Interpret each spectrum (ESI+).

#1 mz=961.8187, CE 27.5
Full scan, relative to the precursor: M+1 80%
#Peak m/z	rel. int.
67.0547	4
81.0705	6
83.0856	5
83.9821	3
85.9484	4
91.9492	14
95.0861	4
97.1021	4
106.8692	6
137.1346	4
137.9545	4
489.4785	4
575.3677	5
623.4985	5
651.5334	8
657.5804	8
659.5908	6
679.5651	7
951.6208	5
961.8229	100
Ion formula C61H110NaO6+; adduct and structure open. Likely class: Glycerolipids. This scan alone may not settle the call. Estimated probability 0.91. Retention 1287 s.
Assigned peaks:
- 67.0547 C5H7+
- 81.0705 C6H9+
- 83.0856 C6H11+
- 95.0861 C7H11+
- 97.1021 C7H13+
- 623.4985 C39H68NaO4+
- 961.8229 precursor

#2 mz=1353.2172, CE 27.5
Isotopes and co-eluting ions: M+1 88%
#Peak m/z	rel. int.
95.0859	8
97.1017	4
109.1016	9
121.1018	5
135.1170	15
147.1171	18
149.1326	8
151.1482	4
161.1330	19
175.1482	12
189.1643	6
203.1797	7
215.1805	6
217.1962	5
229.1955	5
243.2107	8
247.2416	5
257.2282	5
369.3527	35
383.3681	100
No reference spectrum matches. No formula scored well. Fragments with one fitting formula: 161.1330 C12H17+, 149.1326 C11H17+, 147.1171 C11H15+, 135.1170 C10H15+, 121.1018 C9H13+, 109.1016 C8H13+, 95.0859 C7H11+. Retention 1287 s.

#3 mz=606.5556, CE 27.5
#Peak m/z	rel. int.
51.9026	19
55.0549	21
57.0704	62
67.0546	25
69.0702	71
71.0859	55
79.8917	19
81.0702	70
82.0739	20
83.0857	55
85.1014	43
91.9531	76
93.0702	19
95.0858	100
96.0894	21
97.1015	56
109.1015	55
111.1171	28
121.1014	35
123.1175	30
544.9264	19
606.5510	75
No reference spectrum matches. No formula scored well. Fragments with one fitting formula: 123.1175 C9H15+, 121.1014 C9H13+, 111.1171 C8H15+, 109.1015 C8H13+, 97.1015 C7H13+, 95.0858 C7H11+, 93.0702 C7H9+, 85.1014 C6H13+, 83.0857 C6H11+, 81.0702 C6H9+, 71.0859 C5H11+, 69.0702 C5H9+, 67.0546 C5H7+, 57.0704 C4H9+, 55.0549 C4H7+. Retention 1279 s.

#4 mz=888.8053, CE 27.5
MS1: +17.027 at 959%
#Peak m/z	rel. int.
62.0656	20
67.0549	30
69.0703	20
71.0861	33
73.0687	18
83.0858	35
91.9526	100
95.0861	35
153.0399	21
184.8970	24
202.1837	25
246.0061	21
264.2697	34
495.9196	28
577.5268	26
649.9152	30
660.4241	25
Ion formula C56H106NO6+; adduct and structure open. This scan alone may not settle the call. Some main peaks are unassigned, so the spectrum may be mixed. Retention 1279 s.

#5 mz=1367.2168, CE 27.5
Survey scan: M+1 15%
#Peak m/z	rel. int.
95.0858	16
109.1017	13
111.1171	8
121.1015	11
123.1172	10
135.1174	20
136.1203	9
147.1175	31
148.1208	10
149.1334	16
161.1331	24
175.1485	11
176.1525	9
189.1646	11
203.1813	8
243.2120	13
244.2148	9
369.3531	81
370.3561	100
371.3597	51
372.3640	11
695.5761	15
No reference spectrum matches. No formula scored well. Fragments with one fitting formula: 161.1331 C12H17+, 149.1334 C11H17+, 147.1175 C11H15+, 135.1174 C10H15+, 123.1172 C9H15+, 121.1015 C9H13+, 111.1171 C8H15+, 109.1017 C8H13+, 95.0858 C7H11+. Retention 1283 s.

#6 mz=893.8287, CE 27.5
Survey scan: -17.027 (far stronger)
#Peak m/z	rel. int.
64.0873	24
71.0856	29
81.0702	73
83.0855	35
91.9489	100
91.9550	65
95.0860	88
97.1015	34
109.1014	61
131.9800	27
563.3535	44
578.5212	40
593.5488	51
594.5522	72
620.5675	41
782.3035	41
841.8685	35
Ion formula C55H109N2O6+; adduct and structure open. This ion alone may not settle the call. Estimated probability 0.92. Retention 1281 s.
Assigned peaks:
- 71.0856 C5H11+
- 81.0702 C6H9+
- 83.0855 C6H11+
- 95.0860 C7H11+
- 97.1015 C7H13+
- 109.1014 C8H13+
- 593.5488 C38H73O4+
- 594.5522 C37H72NO4+
- 620.5675 C39H74NO4+

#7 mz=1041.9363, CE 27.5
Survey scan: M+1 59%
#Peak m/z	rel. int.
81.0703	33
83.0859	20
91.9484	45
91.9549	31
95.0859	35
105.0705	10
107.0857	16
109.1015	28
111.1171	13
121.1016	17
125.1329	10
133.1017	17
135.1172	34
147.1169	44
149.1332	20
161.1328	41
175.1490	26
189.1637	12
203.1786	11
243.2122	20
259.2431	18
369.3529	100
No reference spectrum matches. No formula scored well. Fragments with one fitting formula: 161.1328 C12H17+, 149.1332 C11H17+, 135.1172 C10H15+, 133.1017 C10H13+, 125.1329 C9H17+, 121.1016 C9H13+, 111.1171 C8H15+, 109.1015 C8H13+, 107.0857 C8H11+, 105.0705 C8H9+, 95.0859 C7H11+, 83.0859 C6H11+, 81.0703 C6H9+. Retention 1284 s.

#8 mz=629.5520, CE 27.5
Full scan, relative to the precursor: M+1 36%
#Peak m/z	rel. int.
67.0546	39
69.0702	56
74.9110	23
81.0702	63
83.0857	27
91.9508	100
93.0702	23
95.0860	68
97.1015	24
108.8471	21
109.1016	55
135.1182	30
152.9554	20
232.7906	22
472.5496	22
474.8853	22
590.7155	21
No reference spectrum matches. No formula scored well. Fragments with one fitting formula: 135.1182 C10H15+, 109.1016 C8H13+, 97.1015 C7H13+, 95.0860 C7H11+, 93.0702 C7H9+, 83.0857 C6H11+, 81.0702 C6H9+, 69.0702 C5H9+, 67.0546 C5H7+. Retention 1287 s.

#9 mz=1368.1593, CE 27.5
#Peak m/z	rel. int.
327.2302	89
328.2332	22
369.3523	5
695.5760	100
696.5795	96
Ion formula C94H152NaO4+; adduct and structure open. This ion alone may not settle the call. Some main peaks are unassigned, so the spectrum may be mixed. Retention 1281 s.

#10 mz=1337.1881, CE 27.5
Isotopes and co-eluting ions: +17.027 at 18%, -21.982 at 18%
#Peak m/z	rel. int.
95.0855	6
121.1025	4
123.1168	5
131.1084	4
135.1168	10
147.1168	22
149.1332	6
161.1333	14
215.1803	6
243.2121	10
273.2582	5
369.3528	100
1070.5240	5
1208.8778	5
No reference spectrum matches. No formula scored well. Fragments with one fitting formula: 161.1333 C12H17+, 149.1332 C11H17+, 95.0855 C7H11+. Retention 1281 s.

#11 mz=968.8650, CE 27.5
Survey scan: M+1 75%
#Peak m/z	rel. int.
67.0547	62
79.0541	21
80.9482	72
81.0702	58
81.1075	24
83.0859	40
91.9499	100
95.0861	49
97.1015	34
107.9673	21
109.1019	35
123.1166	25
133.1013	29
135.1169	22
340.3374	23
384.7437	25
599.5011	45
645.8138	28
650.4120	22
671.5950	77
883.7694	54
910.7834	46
Ion formula C62H114NO6+; adduct and structure open. Likely class: Glycerolipids. Estimated probability 0.94. Retention 1285 s.
Assigned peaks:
- 67.0547 C5H7+
- 79.0541 C6H7+
- 81.0702 C6H9+
- 83.0859 C6H11+
- 95.0861 C7H11+
- 97.1015 C7H13+
- 109.1019 C8H13+
- 123.1166 C9H15+
- 133.1013 C10H13+
- 135.1169 C10H15+
- 599.5011 C39H67O4+
- 671.5950 C44H79O4+
- 910.7834 C58H104NO6+ (loss of C4H10)

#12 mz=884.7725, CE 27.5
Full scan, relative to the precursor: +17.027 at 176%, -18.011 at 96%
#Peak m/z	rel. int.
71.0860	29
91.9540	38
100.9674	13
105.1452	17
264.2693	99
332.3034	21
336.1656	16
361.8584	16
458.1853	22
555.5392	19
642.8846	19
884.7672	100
Tentative composition C56H102NO6+. This scan alone may not settle the call. Retention 1279 s.

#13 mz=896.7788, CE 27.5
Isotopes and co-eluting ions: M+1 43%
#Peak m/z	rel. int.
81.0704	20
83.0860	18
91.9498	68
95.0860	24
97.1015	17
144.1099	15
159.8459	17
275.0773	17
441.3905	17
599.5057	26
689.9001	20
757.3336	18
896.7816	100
Tentative composition C56H104NaO6+. What was isolated is the M+1 isotope of that ion. Retention 1285 s.

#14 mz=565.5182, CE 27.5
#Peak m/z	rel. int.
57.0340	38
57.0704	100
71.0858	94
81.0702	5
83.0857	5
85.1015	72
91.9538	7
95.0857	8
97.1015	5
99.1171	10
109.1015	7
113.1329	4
Tentative composition C36H69O4+. The spectrum may be mixed. Retention 1282 s.
Assigned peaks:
- 57.0340 C3H5O+
- 57.0704 C4H9+
- 71.0858 C5H11+
- 81.0702 C6H9+
- 83.0857 C6H11+
- 85.1015 C6H13+
- 95.0857 C7H11+
- 97.1015 C7H13+
- 99.1171 C7H15+
- 109.1015 C8H13+
- 113.1329 C8H17+

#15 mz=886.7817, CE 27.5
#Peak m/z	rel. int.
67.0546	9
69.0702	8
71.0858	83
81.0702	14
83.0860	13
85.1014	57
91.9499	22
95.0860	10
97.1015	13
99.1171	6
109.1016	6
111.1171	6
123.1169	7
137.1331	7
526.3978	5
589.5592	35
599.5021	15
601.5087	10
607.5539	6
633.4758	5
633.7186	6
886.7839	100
Tentative composition C54H105NNaO6+. This ion alone may not settle the call. Estimated probability 0.79. The spectrum may be mixed. Retention 1285 s.
Assigned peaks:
- 67.0546 C5H7+
- 69.0702 C5H9+
- 71.0858 C5H11+
- 81.0702 C6H9+
- 83.0860 C6H11+
- 85.1014 C6H13+
- 95.0860 C7H11+
- 97.1015 C7H13+
- 99.1171 C7H15+
- 109.1016 C8H13+
- 111.1171 C8H15+
- 123.1169 C9H15+
- 137.1331 C10H17+
- 599.5021 C37H68NaO4+
- 886.7839 precursor

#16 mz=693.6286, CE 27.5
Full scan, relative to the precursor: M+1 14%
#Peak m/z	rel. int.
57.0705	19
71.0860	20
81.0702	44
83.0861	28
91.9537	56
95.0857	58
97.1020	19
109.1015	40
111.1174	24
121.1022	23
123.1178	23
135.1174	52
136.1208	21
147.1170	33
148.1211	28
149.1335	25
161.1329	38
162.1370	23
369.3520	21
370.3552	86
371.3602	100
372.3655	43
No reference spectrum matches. No formula scored well. Fragments with one fitting formula: 161.1329 C12H17+, 149.1335 C11H17+, 147.1170 C11H15+, 135.1174 C10H15+, 123.1178 C9H15+, 121.1022 C9H13+, 111.1174 C8H15+, 109.1015 C8H13+, 97.1020 C7H13+, 95.0857 C7H11+, 83.0861 C6H11+, 81.0702 C6H9+, 71.0860 C5H11+, 57.0705 C4H9+. Retention 1284 s.

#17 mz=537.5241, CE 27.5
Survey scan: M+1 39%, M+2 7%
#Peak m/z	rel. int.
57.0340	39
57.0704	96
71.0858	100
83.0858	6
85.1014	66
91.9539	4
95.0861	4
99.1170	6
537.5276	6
Tentative composition C35H69O3+. Estimated probability 0.60. Retention 1281 s.
Assigned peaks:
- 57.0340 C3H5O+
- 57.0704 C4H9+
- 71.0858 C5H11+
- 83.0858 C6H11+
- 85.1014 C6H13+
- 95.0861 C7H11+
- 99.1170 C7H15+
- 537.5276 precursor

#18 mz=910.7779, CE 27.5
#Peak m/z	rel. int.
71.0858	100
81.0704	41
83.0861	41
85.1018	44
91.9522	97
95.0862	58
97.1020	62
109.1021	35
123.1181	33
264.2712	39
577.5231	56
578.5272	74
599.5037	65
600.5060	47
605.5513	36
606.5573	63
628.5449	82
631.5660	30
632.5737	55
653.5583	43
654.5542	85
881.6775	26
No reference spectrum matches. No formula scored well. Fragments with one fitting formula: 123.1181 C9H15+, 109.1021 C8H13+, 97.1020 C7H13+, 95.0862 C7H11+, 85.1018 C6H13+, 83.0861 C6H11+, 81.0704 C6H9+, 71.0858 C5H11+. Retention 1279 s.

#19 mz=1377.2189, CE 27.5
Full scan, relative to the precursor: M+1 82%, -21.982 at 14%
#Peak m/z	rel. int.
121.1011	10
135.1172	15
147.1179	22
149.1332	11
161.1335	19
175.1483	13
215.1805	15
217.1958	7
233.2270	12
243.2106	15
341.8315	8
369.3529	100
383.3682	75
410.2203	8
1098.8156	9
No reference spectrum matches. No formula scored well. Fragments with one fitting formula: 161.1335 C12H17+, 149.1332 C11H17+, 147.1179 C11H15+, 135.1172 C10H15+. Retention 1286 s.

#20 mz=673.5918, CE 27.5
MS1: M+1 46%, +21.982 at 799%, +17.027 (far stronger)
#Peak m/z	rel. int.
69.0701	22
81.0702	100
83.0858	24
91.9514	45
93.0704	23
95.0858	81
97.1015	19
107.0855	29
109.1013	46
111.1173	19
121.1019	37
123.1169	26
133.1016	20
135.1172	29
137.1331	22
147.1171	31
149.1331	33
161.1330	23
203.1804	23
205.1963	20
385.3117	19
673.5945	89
Likely the lipid CE 20:4 (C47H76O2, [M+H]+). Estimated probability 0.81. Retention 1281 s.
Assigned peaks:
- 69.0701 C5H9+
- 81.0702 C6H9+
- 83.0858 C6H11+
- 93.0704 C7H9+
- 95.0858 C7H11+
- 97.1015 C7H13+
- 107.0855 C8H11+
- 109.1013 C8H13+
- 111.1173 C8H15+
- 121.1019 C9H13+
- 123.1169 C9H15+
- 133.1016 C10H13+
- 135.1172 C10H15+
- 137.1331 C10H17+
- 147.1171 C11H15+
- 149.1331 C11H17+
- 161.1330 C12H17+
- 203.1804 C15H23+
- 205.1963 C15H25+
- 385.3117 C26H41O2+
- 673.5945 precursor

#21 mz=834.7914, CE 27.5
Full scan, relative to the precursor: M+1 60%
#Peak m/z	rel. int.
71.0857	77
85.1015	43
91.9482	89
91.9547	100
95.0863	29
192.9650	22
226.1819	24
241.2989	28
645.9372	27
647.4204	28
Tentative composition C53H104NO5+. This scan alone may not settle the call. Some main peaks are unassigned, so the spectrum may be mixed. Retention 1287 s.

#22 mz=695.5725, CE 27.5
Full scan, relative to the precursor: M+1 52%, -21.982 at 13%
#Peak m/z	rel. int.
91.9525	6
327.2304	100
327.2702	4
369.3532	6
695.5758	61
Likely the lipid CE 20:4 (C47H76O2, [M+Na]+). Estimated probability 0.71. Retention 1281 s.
Assigned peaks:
- 327.2702 C23H35O+
- 695.5758 precursor

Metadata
MS platform: Thermo Q Exactive Orbitrap
This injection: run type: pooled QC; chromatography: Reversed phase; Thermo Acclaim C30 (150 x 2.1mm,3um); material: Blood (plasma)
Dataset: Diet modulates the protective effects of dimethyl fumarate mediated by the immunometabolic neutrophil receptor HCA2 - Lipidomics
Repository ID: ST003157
